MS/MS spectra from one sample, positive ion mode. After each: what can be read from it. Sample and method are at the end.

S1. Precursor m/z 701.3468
m/z 187.0708: 23 <C7H11N2O4+>
m/z 198.0872: 27 <C8H12N3O3+>
m/z 229.1546: 100 <C11H21N2O3+>
m/z 315.1294: 40
m/z 327.1302: 22
m/z 384.1513: 67
m/z 402.1618: 23
m/z 455.1884: 79
m/z 456.1897: 20
m/z 473.1991: 37 <C18H29N6O9+>
-> Likely formula C29H48N8O12 ([M+H]+, ion C29H49N8O12+). Likely class: Polypeptides. Observed at 3.0 min.
Structure candidates for C29H48N8O12 [M+H]+, most likely first: CC(C)CC(NC(=O)C1CCCN1C(=O)C(C)NC(=O)C(CO)NC(=O)C(CCC(N)=O)NC(=O)C(C)NC(=O)C(N)CC(=O)O)C(=O)O (0.30) | not listed (0.70)

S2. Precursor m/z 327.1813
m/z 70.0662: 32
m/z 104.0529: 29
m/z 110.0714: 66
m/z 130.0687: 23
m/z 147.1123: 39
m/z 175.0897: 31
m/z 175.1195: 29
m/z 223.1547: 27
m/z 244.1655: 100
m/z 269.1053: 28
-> Low-mass fragments fit 147.1123 C6H15N2O2+, 110.0714 C5H8N3+. Formula: undetermined. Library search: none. Observed at 3.4 min.

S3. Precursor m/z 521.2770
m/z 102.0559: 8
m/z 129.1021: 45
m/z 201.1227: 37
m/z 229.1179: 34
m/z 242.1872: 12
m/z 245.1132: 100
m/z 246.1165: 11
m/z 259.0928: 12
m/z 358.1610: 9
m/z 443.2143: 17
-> Low-mass fragments fit 129.1021 C6H13N2O+. Formula: undetermined. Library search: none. Observed at 3.2 min.

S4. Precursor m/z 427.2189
m/z 86.0970: 47 <C5H12N+>
m/z 129.1016: 37 <C6H13N2O+>
m/z 130.0862: 56 <C6H12NO2+>
m/z 136.0756: 100 <C8H10NO+>
m/z 147.1125: 73 <C6H15N2O2+>
m/z 189.0868: 30 <C7H13N2O4+>
m/z 199.0719: 64 <C8H11N2O4+>
m/z 251.1030: 33 <C12H15N2O4+>
m/z 310.1772: 59
m/z 314.0992: 35 <C12H16N3O7+>
-> Best ion formula, uncertain: C19H31N4O7+. Observed at 3.0 min.

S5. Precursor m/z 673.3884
m/z 143.1179: 13 <C7H15N2O+>
m/z 171.1127: 17 <C8H15N2O2+>
m/z 201.1230: 12 <C9H17N2O3+>
m/z 257.1607: 14 <C11H21N4O3+>
m/z 258.1448: 23 <C11H20N3O4+>
m/z 275.1715: 23
m/z 286.1399: 57
m/z 371.2291: 14
m/z 399.2237: 12
m/z 673.3884: 100 <C29H53N8O10+ precursor>
-> [M+H]+ of C29H52N8O10; a weak lead is CCC(C)C(NC(=O)C(CC(=O)O)NC(=O)C(CC(C)C)NC(=O)CN)C(=O)NC(CCC(N)=O)C(=O)NC(CCCCN)C(=O)O or something close to it. Likely class: Carboxylic acids and derivatives. Observed at 2.9 min.
Structure candidates for C29H52N8O10 [M+H]+, most likely first: CCC(C)C(NC(=O)C(CC(=O)O)NC(=O)C(CC(C)C)NC(=O)CN)C(=O)NC(CCC(N)=O)C(=O)NC(CCCCN)C(=O)O (0.35) | not listed (0.65)

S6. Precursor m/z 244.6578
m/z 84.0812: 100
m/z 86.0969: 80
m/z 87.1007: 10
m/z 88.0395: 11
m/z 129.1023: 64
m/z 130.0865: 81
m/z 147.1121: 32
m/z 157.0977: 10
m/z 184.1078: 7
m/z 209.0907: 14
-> Formula: undetermined. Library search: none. Observed at 0.6 min.

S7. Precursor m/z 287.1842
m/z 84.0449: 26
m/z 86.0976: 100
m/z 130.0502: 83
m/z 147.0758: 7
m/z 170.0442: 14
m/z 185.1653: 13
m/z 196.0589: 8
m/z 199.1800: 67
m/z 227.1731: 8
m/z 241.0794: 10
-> Low-mass fragments fit 84.0449 C4H6NO+. Formula: undetermined. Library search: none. Observed at 3.3 min.

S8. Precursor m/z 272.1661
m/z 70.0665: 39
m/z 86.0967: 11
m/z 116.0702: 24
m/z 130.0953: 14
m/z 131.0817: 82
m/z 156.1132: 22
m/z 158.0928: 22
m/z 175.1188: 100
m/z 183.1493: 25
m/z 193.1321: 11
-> Low-mass fragments fit 116.0702 C5H10NO2+, 86.0967 C5H12N+. Formula: undetermined. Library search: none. Observed at 0.5 min.

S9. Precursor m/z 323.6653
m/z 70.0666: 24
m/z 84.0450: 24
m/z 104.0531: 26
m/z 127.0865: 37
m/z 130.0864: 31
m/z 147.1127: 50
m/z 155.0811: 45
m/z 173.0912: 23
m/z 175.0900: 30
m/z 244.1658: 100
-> Low-mass fragments fit 84.0450 C4H6NO+. Formula: undetermined. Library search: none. Observed at 0.5 min.

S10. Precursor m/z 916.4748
m/z 229.1169: 4 <C8H15N5O3+•>
m/z 261.1556: 5 <C10H21N4O4+>
m/z 300.1552: 12 <C13H22N3O5+>
m/z 390.2002: 3
m/z 413.2409: 3
m/z 504.2426: 8
m/z 505.2438: 3
m/z 688.3611: 6
m/z 899.4503: 6 <C38H63N10O15+ (loss of NH3)>
m/z 916.4736: 100 <C38H66N11O15+ precursor>
-> [M+H]+ of C38H65N11O15; a weak lead is CCC(C)C(N)C(=O)NC(CC(=O)O)C(=O)NC(C)C(=O)NC(CC(C)C)C(=O)NC(CC(N)=O)C(=O)NC(CCC(=O)O)C(=O)NC(CC(N)=O)C(=O)NC(CCCCN)C(=O)O or something close to it. Observed at 2.6 min.
Structure candidates for C38H65N11O15 [M+H]+, most likely first: CCC(C)C(N)C(=O)NC(CC(=O)O)C(=O)NC(C)C(=O)NC(CC(C)C)C(=O)NC(CC(N)=O)C(=O)NC(CCC(=O)O)C(=O)NC(CC(N)=O)C(=O)NC(CCCCN)C(=O)O (0.44) | not listed (0.56)

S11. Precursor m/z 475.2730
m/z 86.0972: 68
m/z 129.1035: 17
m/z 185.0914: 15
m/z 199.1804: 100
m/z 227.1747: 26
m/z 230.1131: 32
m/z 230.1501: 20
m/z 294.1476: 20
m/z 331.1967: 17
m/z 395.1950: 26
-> Low-mass fragments fit 86.0972 C5H12N+. Formula: undetermined. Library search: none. Observed at 3.1 min.

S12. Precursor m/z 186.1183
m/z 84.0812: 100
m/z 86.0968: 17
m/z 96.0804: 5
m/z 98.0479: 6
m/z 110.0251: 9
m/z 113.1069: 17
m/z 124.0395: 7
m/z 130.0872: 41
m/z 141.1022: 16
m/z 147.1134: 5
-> Low-mass fragments fit 113.1069 C6H13N2+. Formula: undetermined. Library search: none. Observed at 0.3 min.

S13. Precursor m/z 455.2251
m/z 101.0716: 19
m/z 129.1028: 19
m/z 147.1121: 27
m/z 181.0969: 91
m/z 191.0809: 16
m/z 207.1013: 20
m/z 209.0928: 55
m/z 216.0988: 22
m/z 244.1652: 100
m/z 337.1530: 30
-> Low-mass fragments fit 147.1121 C6H15N2O2+, 129.1028 C6H13N2O+, 101.0716 C4H9N2O+. Formula: undetermined. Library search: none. Observed at 0.5 min.

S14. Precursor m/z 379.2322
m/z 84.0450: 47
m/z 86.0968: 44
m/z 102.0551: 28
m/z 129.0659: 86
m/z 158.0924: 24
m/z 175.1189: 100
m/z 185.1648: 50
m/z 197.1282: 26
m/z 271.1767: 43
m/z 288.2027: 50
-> Low-mass fragments fit 158.0924 C6H12N3O2+, 129.0659 C5H9N2O2+, 102.0551 C4H8NO2+, 86.0968 C5H12N+, 84.0450 C4H6NO+. Formula: undetermined. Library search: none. Observed at 3.2 min.

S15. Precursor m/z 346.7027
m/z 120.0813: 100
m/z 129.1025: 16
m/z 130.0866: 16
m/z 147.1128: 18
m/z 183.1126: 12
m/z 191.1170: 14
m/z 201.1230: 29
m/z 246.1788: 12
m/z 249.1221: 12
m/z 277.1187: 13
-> Low-mass fragments fit 130.0866 C6H12NO2+, 129.1025 C6H13N2O+, 120.0813 C8H10N+. Formula: undetermined. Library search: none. Observed at 3.3 min.

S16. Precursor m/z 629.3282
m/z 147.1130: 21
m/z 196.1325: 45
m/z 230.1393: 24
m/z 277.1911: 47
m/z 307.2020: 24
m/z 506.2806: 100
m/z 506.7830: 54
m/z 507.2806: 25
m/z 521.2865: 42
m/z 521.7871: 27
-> Low-mass fragments fit 147.1130 C6H15N2O2+. Formula: undetermined. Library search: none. Observed at 3.4 min.

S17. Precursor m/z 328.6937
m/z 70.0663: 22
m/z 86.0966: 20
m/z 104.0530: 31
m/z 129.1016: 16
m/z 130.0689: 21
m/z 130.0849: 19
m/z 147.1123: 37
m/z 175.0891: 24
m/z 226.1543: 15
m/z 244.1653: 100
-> Low-mass fragments fit 86.0966 C5H12N+. Formula: undetermined. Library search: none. Observed at 3.0 min.

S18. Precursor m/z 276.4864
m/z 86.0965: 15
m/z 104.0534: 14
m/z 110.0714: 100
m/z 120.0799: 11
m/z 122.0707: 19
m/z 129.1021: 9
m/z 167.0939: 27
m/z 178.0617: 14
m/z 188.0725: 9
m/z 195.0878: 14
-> Formula: undetermined. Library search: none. Observed at 3.0 min.

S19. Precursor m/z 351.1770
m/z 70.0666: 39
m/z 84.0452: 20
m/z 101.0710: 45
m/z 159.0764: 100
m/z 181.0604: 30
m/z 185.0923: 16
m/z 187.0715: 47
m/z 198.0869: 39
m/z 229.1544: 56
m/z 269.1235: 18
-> Low-mass fragments fit 159.0764 C6H11N2O3+, 101.0710 C4H9N2O+. Formula: undetermined. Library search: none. Observed at 3.1 min.

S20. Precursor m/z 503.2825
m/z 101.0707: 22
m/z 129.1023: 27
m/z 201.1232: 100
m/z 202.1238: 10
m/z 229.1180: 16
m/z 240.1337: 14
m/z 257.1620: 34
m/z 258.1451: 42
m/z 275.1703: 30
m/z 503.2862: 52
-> Low-mass fragments fit 129.1023 C6H13N2O+, 101.0707 C4H9N2O+. Formula: undetermined. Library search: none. Observed at 2.9 min.

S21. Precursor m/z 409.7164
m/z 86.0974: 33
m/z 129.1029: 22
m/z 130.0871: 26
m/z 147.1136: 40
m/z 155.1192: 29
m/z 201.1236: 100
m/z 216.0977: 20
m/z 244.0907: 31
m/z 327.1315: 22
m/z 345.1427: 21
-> Low-mass fragments fit 129.1029 C6H13N2O+. Formula: undetermined. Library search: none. Observed at 3.1 min.

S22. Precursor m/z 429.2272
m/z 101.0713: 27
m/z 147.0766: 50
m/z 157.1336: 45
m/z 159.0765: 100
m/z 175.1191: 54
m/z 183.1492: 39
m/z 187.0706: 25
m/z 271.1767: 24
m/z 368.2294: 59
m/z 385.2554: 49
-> Low-mass fragments fit 159.0765 C6H11N2O3+, 157.1336 C8H17N2O+, 147.0766 C5H11N2O3+, 101.0713 C4H9N2O+. Formula: undetermined. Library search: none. Observed at 1.2 min.

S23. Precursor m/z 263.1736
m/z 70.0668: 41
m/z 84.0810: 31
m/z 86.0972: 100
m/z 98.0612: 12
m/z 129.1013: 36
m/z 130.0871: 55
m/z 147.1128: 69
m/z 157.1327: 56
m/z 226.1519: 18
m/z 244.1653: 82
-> Low-mass fragments fit 147.1128 C6H15N2O2+, 86.0972 C5H12N+, 84.0810 C5H10N+. Formula: undetermined. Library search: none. Observed at 0.5 min.

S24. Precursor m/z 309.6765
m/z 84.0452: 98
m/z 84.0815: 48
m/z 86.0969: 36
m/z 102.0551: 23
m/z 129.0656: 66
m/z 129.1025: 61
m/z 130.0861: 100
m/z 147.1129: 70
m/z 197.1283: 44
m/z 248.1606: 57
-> Low-mass fragments fit 102.0551 C4H8NO2+, 86.0969 C5H12N+, 84.0815 C5H10N+. Formula: undetermined. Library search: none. Observed at 0.4 min.

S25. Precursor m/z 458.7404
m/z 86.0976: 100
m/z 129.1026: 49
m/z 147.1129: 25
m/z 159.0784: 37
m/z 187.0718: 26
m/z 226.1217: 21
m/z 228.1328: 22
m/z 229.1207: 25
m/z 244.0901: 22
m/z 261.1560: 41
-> Low-mass fragments fit 147.1129 C6H15N2O2+, 129.1026 C6H13N2O+. Formula: undetermined. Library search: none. Observed at 2.0 min.

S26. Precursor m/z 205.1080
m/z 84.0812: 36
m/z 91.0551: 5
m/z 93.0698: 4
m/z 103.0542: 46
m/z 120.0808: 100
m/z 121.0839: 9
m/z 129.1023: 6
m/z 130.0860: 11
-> Low-mass fragments fit 129.1023 C6H13N2O+, 120.0808 C8H10N+, 84.0812 C5H10N+. Tentative formulas, best first: C10H13N4O+ (60% of fragment height). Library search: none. Observed at 0.4 min.

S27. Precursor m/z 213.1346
m/z 83.0612: 12 <C4H7N2+>
m/z 86.0963: 14 <C5H12N+>
m/z 93.0447: 24 <C5H5N2+>
m/z 98.9762: 17
m/z 110.0718: 100 <C5H8N3+>
m/z 110.9754: 19
m/z 116.0702: 17 <C5H10NO2+ (loss of C4H7N3)>
m/z 128.9860: 21
m/z 158.0924: 12 <C6H12N3O2+ (loss of C3H5N)>
m/z 175.1194: 39 <C6H15N4O2+ (loss of C3H2)>
-> Likely formula C9H16N4O2 ([M+H]+, ion C9H17N4O2+). Likely class: Carboxylic acids and derivatives. Observed at 0.3 min.
Structure candidates for C9H16N4O2 [M+H]+, most likely first: 3-aminopropyl (2S)-2-amino-3-(1H-imidazol-5-yl)propanoate, NCCCOC(=O)C(N)Cc1cnc[nH]1 (0.15) | NC(Cc1cnc[nH]1)C(=O)NCCCO (in silico) (0.08) | CC(O)CNC(=O)C(N)Cc1cnc[nH]1 (in silico) (0.03) | not listed (0.74)

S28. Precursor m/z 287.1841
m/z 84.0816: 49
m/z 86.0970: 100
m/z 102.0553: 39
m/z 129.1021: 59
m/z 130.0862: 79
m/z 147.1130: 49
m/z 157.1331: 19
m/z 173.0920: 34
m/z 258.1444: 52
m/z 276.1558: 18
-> Low-mass fragments fit 86.0970 C5H12N+. Formula: undetermined. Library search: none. Observed at 0.6 min.

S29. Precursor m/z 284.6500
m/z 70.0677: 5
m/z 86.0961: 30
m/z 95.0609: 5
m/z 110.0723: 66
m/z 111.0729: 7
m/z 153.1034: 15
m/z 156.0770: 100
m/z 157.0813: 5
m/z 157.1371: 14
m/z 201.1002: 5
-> Formula: undetermined. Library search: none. Observed at 2.4 min.

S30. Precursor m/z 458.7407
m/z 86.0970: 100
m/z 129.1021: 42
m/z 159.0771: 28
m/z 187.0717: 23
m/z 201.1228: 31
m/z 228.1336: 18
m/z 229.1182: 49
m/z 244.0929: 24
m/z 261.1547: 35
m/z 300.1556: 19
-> Low-mass fragments fit 129.1021 C6H13N2O+, 86.0970 C5H12N+. Formula: undetermined. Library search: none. Observed at 2.6 min.

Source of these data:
Source given for the study: food metagenome
Mass spectrometer: maXis
Extract: ethanol-water
Material: food
Method: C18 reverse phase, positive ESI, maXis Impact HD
Study: GFOP - Food - Plate1-26;28
Repository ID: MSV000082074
